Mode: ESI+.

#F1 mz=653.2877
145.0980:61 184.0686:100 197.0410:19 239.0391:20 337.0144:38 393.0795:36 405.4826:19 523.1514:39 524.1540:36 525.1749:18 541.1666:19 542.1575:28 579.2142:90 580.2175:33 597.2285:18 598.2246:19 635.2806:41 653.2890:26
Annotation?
Neutral losses: H2O to 635.2806, C4H8 to 597.2285. Candidate ion formulas, none certain: C31H45N2O13+ (score 0.09, explains 84%). Elutes at 7.9 min.

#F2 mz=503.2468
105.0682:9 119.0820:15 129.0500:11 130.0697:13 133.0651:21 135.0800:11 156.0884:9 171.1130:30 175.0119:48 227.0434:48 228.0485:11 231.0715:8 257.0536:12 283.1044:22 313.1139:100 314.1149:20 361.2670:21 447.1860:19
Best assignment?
Neutral losses: C4H8 to 447.1860. Elutes at 8.7 min.

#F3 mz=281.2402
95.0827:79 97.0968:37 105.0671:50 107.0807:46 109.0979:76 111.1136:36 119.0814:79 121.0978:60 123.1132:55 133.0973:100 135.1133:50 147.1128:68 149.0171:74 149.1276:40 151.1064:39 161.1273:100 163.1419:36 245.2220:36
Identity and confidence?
By mass alone: 151.1064 C5H15N2O3+, 107.0807 C3H11N2O2+. Elutes at 8.7 min.

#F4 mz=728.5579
91.9955:11 121.1012:19[C9H13+] 122.1074:13 124.9984:13[C2H6O4P+] 171.1391:12 184.0721:81[C5H15NO4P+] 215.1655:11 219.1494:13 307.3009:25[C21H39O+] 337.2718:67[C21H37O3+] 338.2744:27 339.2874:100[C21H39O3+] 340.2924:29 341.2887:12 373.6925:12 390.2759:18 587.5430:13[C39H71O3+] 591.5353:28[C38H71O4+]
Identity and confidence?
Best ion formula, uncertain: C41H79NO7P+. Confidence 0.76. Elutes at 8.2 min.

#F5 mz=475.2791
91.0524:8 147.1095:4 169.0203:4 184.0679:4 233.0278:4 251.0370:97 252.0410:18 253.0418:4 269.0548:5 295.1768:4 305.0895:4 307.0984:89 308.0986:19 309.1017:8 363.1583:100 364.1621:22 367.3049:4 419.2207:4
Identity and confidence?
Best ion formula, uncertain: C24H44O7P+. Another ion of the same compound would help confirm this. Much of the strong signal is not assigned to this ion. Elutes at 8.1 min.

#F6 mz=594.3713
98.9827:16[H4O4P+] 109.0981:12 123.0813:12[C8H11O+] 123.1166:14[C9H15+] 137.1296:11 155.0099:21[C3H8O5P+] 163.1480:13[C12H19+] 173.0219:26 184.0712:33[C5H15NO4P+] 185.0723:14 201.1045:17 265.1735:13 335.3264:25 409.3650:100[C26H49O3+] 410.3691:47 411.3737:13 422.3614:12[C26H48NO3+] 577.5313:11
Annotation?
Tentatively the lipid PS O-23:1 (C29H56NO9P, [M+H]+). This scan alone may not settle the call. Confidence 0.70. Elutes at 8.2 min.

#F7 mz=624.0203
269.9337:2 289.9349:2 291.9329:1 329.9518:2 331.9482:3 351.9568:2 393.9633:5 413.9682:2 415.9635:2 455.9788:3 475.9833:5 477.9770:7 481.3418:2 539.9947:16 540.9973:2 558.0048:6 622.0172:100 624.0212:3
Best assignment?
Likely inorganic or metal-containing ion. Confidence 0.80. Elutes at 7.9 min.

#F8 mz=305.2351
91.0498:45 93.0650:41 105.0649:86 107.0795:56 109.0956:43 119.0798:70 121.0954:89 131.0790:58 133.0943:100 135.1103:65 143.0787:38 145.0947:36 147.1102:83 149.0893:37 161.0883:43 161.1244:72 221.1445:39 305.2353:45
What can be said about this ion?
By mass alone: 105.0649 C3H9N2O2+. Elutes at 8.6 min.

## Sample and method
Species: Homo sapiens
Mass spectrometer: maXis
Run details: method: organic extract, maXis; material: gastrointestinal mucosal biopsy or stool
Data set: Human dataset
MassIVE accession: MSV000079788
